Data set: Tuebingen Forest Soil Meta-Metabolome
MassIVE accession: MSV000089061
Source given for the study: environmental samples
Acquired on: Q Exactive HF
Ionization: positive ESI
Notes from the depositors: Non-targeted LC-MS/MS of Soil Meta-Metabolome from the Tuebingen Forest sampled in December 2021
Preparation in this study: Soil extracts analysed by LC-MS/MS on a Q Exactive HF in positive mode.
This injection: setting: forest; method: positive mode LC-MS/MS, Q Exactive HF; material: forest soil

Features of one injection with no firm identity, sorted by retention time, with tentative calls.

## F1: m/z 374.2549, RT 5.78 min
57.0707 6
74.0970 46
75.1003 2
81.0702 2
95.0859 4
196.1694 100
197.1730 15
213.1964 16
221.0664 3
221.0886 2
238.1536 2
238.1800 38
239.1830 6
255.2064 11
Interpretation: Small ions: 74.0970 C4H12N+.

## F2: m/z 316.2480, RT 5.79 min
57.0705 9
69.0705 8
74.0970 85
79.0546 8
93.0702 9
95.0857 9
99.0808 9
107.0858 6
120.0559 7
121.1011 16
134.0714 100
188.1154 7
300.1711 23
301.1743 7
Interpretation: Ion formula C17H34NO4+; adduct and structure open.

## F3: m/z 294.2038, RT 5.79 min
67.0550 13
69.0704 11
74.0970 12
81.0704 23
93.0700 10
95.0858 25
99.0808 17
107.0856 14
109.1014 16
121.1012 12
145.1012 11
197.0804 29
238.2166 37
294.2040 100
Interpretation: Small ions: 109.1014 C8H13+, 99.0808 C6H11O+, 95.0858 C7H11+, 81.0704 C6H9+, 74.0970 C4H12N+.
